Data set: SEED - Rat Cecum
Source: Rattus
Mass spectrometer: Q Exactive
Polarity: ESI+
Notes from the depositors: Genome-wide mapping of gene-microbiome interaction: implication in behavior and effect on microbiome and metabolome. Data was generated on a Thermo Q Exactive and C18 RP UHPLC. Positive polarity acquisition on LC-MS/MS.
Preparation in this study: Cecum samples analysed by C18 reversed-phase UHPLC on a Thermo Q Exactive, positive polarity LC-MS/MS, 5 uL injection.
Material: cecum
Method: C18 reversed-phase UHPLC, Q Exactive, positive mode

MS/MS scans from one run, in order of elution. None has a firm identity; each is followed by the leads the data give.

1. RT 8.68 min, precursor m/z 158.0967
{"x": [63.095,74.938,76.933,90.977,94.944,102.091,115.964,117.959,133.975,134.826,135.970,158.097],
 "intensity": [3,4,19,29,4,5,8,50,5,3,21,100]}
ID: Reads as inorganic or metal-containing ion.

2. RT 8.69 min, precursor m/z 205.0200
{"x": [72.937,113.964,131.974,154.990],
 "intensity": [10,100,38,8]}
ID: Reads as inorganic or metal-containing ion.

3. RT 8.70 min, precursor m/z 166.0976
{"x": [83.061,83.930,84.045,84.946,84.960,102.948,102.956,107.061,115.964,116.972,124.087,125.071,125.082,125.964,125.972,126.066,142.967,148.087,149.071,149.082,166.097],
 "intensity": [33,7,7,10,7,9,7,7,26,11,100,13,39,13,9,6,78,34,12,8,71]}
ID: Ion C8H12N3O+, likely [M+H]+ of C8H11N3O; structure open.
Peaks: 83.061 = C4H7N2+ (loss of C4H5NO) | 84.045 = C4H6NO+ (loss of C4H6N2) | 107.061 = C6H7N2+ (loss of C2H5NO) | 124.087 = C6H10N3+ (loss of C2H2O) | 125.071 = C6H9N2O+ (loss of C2H3N) | 126.066 = C5H8N3O+ (loss of C3H4) | 148.087 = C8H10N3+ (loss of H2O) | 149.071 = C8H9N2O+ (loss of NH3) | 166.097 = precursor

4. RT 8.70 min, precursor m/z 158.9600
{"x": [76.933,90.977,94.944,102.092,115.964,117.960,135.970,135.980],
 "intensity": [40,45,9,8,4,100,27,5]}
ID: Reads as inorganic or metal-containing ion.

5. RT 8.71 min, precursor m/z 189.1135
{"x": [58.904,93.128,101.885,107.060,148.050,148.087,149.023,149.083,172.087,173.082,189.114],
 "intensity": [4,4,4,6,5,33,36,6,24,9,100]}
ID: Composition C10H13N4+; not identified further.
Peaks: 107.060 = C6H7N2+ (loss of C4H6N2) | 148.087 = C8H10N3+ (loss of C2H3N) | 149.083 = C7H9N4+ (loss of C3H4) | 172.087 = C10H10N3+ (loss of NH3) | 173.082 = C9H9N4+ (loss of CH4) | 189.114 = precursor

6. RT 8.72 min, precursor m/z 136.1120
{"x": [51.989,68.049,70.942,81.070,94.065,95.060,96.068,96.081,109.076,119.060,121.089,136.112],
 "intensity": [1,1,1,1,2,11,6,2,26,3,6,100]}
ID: Composition C9H14N+; not identified further.

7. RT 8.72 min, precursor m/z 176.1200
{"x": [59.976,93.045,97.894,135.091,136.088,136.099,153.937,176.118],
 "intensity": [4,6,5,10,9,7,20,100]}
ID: Tentative composition C10H14N3+.
Peaks: 93.045 = C5H5N2+ (loss of C5H9N) | 135.091 = C8H11N2+ (loss of C2H3N) | 136.088 = C7H10N3+ (loss of C3H4) | 136.099 = C8H12N2+• | 176.118 = precursor

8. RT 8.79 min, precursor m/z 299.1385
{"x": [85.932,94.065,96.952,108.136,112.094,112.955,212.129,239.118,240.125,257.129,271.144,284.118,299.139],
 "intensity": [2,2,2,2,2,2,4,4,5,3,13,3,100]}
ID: Ion C17H19N2O3+, likely [M+H]+ of C17H18N2O3; structure open. A better scan would help confirm this.
Candidates for C17H18N2O3 [M+H]+, with the chance of each: COC(=O)C1CCC2CCC(c3ccc(C#N)cc3)C(=O)N21 0.05 | methyl 1-(8-formylquinolin-6-yl)piperidine-2-carboxylate, COC(=O)C1CCCCN1c1cc(C=O)c2ncccc2c1 0.03 | COC(=O)Cc1ccc(-n2nc(C)c3c2CCCC3=O)cc1 0.03 | none of these 0.89
Peaks: 94.065 = C6H8N+ | 239.118 = C15H15N2O+ (loss of C2H4O2) | 240.125 = C15H16N2O+• | 257.129 = C15H17N2O2+ (loss of C2H2O) | 271.144 = C16H19N2O2+ (loss of CO) | 299.139 = precursor

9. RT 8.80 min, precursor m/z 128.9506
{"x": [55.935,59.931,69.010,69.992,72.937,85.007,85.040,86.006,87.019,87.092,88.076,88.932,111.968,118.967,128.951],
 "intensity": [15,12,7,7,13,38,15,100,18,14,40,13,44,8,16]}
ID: Reads as inorganic or metal-containing ion. A better scan would help confirm this.

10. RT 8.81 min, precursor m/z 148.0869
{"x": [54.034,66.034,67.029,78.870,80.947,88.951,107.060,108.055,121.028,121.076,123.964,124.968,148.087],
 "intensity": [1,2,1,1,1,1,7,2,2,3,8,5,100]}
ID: Composition C8H10N3+; not identified further.

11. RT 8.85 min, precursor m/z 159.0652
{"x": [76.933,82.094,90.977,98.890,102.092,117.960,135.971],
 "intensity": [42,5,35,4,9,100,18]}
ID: Reads as inorganic or metal-containing ion. A better scan would help confirm this.

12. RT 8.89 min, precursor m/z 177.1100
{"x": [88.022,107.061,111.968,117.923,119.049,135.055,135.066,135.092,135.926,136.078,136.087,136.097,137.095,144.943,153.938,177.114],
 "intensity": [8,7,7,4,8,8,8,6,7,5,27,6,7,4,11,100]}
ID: Low-mass fragments fit 136.097 C5H14NO3+.

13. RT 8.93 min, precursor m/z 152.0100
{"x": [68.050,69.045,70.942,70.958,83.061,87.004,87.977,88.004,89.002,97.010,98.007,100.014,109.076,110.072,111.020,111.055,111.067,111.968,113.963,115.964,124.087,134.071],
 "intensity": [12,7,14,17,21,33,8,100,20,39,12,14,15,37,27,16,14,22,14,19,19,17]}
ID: Low-mass fragments fit 68.050 C4H6N+.

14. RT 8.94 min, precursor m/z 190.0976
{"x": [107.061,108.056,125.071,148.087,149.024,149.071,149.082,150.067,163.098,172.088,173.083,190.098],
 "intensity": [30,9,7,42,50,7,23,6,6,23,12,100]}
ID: Ion C10H12N3O+, likely [M+H]+ of C10H11N3O; structure open.
Candidates for C10H11N3O [M+H]+, with the chance of each: 2-(4-aminophenyl)-5-methyl-4H-pyrazol-3-one, CC1=NN(c2ccc(N)cc2)C(=O)C1 0.21 | none of these 0.79
Peaks: 107.061 = C6H7N2+ (loss of C4H5NO) | 108.056 = C5H6N3+ (loss of C5H6O) | 125.071 = C6H9N2O+ (loss of C4H3N) | 148.087 = C8H10N3+ (loss of C2H2O) | 149.071 = C8H9N2O+ (loss of C2H3N) | 150.067 = C7H8N3O+ (loss of C3H4) | 172.088 = C10H10N3+ (loss of H2O) | 190.098 = precursor

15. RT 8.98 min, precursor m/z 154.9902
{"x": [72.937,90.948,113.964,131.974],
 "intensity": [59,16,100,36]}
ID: Reads as inorganic or metal-containing ion.
